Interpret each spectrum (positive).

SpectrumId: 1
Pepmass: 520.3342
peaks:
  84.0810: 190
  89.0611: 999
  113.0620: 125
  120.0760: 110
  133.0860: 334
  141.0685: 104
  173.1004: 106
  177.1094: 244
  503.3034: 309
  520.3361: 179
Likely undecaethylene glycol, OCCOCCOCCOCCOCCOCCOCCOCCOCCOCCOCCO (C22H46O12, [M+NH4]+). Class: Organooxygen compounds. tR 2.5 min.
Peak assignments: 520.3361: C22H50NO12+ (precursor) | 503.3034: C22H47O12+ loss of NH3 | 141.0685: C11H9+ | 133.0860: C6H13O3+ (*CCOCCOCCO) | 89.0611: C4H9O2+ (*CCOCCO)
Ranked candidates for C22H46O12 [M+NH4]+: undecaethylene glycol, OCCOCCOCCOCCOCCOCCOCCOCCOCCOCCOCCO 83% | something else 17%

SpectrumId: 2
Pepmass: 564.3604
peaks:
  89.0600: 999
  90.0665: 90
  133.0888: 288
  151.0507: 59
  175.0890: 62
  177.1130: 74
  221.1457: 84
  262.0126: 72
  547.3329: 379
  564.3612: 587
Tentative composition C24H54NO13+. Class: Organooxygen compounds. tR 2.5 min.
Peak assignments: 564.3612: C24H54NO13+ (precursor) | 547.3329: C24H51O13+ loss of NH3 | 177.1130: C8H17O4+ | 89.0600: C4H9O2+

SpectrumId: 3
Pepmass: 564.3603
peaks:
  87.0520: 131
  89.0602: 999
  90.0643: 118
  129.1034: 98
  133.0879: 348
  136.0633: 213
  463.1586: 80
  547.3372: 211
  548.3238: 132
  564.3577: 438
Likely dodecaethylene glycol, OCCOCCOCCOCCOCCOCCOCCOCCOCCOCCOCCOCCO (C24H50O13, [M+NH4]+). tR 2.5 min.
Peak assignments: 564.3577: C24H54NO13+ (precursor) | 548.3238: C23H50NO13+ loss of CH4 | 547.3372: C24H51O13+ loss of NH3 | 133.0879: C6H13O3+ (*CCOCCOCCO) | 89.0602: C4H9O2+ (*CCOCCO)
Ranked candidates for C24H50O13 [M+NH4]+: dodecaethylene glycol, OCCOCCOCCOCCOCCOCCOCCOCCOCCOCCOCCOCCO 83% | something else 17%

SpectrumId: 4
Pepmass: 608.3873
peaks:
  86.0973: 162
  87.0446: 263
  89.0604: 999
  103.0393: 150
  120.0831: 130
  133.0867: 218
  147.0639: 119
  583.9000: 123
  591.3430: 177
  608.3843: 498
Likely HO-PEG13-OH, OCCOCCOCCOCCOCCOCCOCCOCCOCCOCCOCCOCCOCCO (C26H54O14, [M+NH4]+). tR 2.5 min.
Peak assignments: 608.3843: C26H58NO14+ (precursor) | 147.0639: C6H11O4+ | 133.0867: C6H13O3+ (*CCOCCOCCO) | 103.0393: C4H7O3+ | 89.0604: C4H9O2+ (*CCOCCO) | 87.0446: C4H7O2+
Ranked candidates for C26H54O14 [M+NH4]+: HO-PEG13-OH, OCCOCCOCCOCCOCCOCCOCCOCCOCCOCCOCCOCCOCCO 83% | something else 17%

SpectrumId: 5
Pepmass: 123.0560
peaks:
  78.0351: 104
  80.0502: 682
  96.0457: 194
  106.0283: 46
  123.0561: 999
Likely Nicotinamide, NC(=O)c1cccnc1 (C6H6N2O, [M+H]+). tR 2.7 min.
Peak assignments: 123.0561: C6H7N2O+ (precursor) | 106.0283: C6H4NO+ loss of NH3 | 96.0457: C5H6NO+ loss of HCN | 80.0502: C5H6N+ loss of HNCO | 78.0351: C5H4N+ loss of CH3NO
Ranked candidates for C6H6N2O [M+H]+: Nicotinamide, NC(=O)c1cccnc1 90% | something else 10%

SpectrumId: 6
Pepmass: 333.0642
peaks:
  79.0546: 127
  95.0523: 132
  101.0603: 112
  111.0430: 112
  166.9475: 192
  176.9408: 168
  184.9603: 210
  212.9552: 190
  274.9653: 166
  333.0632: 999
Ion formula C12H14N4NaO4S+; adduct and structure open. Another ion of the same compound would help confirm this. tR 2.8 min.

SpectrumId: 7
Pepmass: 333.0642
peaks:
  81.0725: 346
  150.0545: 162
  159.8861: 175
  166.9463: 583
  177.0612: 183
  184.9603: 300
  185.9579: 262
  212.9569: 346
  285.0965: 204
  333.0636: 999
Ion formula C12H14N4NaO4S+; adduct and structure open. Another ion of the same compound would help confirm this. Some main peaks are unassigned, so the spectrum may be mixed. tR 2.8 min.

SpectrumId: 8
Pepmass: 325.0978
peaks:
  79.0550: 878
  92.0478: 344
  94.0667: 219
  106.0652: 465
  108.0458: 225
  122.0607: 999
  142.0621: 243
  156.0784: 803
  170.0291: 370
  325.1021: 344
Likely formula C13H16N4O4S ([M+H]+, ion C13H17N4O4S+). tR 2.9 min.
Peak assignments: 170.0291: C7H8NO2S+ loss of C6H9N3O2 | 142.0621: C5H8N3O2+ loss of C8H9NO2S | 122.0607: C7H8NO+ | 108.0458: C6H6NO+ | 106.0652: C7H8N+ | 94.0667: C6H8N+ | 79.0550: C6H7+
Ranked candidates for C13H16N4O4S [M+H]+: CNc1ccc(S(=O)(=O)Nc2ncnc(OC)c2OC)cc1 10% | something else 90%

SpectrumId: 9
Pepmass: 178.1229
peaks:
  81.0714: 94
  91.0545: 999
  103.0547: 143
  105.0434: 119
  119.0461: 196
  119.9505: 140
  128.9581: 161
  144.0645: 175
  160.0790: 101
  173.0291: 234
Tentative composition C11H16NO+. tR 3.0 min.
Peak assignments: 103.0547: C8H7+ loss of C3H9NO | 91.0545: C7H7+ loss of C4H9NO | 81.0714: C6H9+ loss of C5H7NO

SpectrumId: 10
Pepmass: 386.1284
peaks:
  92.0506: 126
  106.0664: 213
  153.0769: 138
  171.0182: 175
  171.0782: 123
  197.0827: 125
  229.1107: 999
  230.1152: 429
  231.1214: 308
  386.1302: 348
Likely formula C18H19N5O3S ([M+H]+, ion C18H20N5O3S+). tR 3.0 min.
Peak assignments: 386.1302: C18H20N5O3S+ (precursor) | 231.1214: C15H19S+ loss of C3HN5O3 | 197.0827: C11H9N4+ loss of C7H11NO3S | 171.0782: C7H11N2O3+ | 153.0769: C6H9N4O+ | 106.0664: C7H8N+ | 92.0506: C6H6N+
Ranked candidates for C18H19N5O3S [M+H]+: COc1ccc(C)c(Nc2nccnc2NS(=O)(=O)c2cccc(N)c2)c1 20% | something else 80%

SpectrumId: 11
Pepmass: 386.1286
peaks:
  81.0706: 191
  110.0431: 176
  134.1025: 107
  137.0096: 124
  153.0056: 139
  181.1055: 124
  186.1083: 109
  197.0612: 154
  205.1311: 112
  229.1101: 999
Likely formula C18H19N5O3S ([M+H]+, ion C18H20N5O3S+). This scan alone may not settle the call. tR 3.0 min.
Peak assignments: 153.0056: C4HN4O3+ | 137.0096: C4HN4O2+ | 81.0706: C6H9+
Ranked candidates for C18H19N5O3S [M+H]+: COc1ccc(C)c(Nc2nccnc2NS(=O)(=O)c2cccc(N)c2)c1 14% | something else 86%

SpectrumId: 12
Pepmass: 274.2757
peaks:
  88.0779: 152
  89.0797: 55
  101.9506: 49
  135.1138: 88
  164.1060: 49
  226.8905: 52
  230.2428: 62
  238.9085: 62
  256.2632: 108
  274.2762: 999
Tentative composition C16H36NO2+. This scan alone may not settle the call. tR 3.0 min.

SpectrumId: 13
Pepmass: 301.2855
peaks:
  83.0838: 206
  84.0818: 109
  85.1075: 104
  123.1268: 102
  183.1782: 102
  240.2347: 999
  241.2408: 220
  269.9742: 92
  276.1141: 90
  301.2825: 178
Likely formula C17H36N2O2 ([M+H]+, ion C17H37N2O2+). tR 3.0 min.
Peak assignments: 301.2825: C17H37N2O2+ (precursor) | 240.2347: C15H30NO+ loss of C2H7NO | 84.0818: C5H10N+ | 83.0838: C6H11+
Ranked candidates: lauramidopropyl dimethylamine oxide, CCCCCCCCCCCC(=O)NCCC[N+](C)(C)[O-] as [M+H]+ 30% | N-[3-(1-hydroxyethylamino)propyl]dodecanamide, CCCCCCCCCCCC(=O)NCCCNC(C)O as [M+H]+ 18% | N-[3-(2-hydroxyethylamino)propyl]dodecanamide, CCCCCCCCCCCC(=O)NCCCNCCO as [M+H]+ 8% | 3-(dodecanoylamino)propyl-hydroxy-dimethylazanium, CCCCCCCCCCCC(=O)NCCC[N+](C)(C)O as [M]+ 6% | something else 38%

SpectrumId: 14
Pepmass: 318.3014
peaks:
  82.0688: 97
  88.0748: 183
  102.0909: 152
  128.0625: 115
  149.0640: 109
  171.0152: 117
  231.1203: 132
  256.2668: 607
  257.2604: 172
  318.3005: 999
Tentative composition C18H40NO3+. tR 3.0 min.

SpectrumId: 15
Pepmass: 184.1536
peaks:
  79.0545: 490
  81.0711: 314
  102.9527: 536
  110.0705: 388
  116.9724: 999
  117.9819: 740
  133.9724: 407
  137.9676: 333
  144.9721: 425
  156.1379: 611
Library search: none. No formula scored well. tR 3.1 min.

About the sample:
Instrument: maXis
Study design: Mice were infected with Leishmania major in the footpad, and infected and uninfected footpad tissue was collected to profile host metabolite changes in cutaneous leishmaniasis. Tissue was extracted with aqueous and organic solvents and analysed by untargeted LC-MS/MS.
Run type: blank
Title: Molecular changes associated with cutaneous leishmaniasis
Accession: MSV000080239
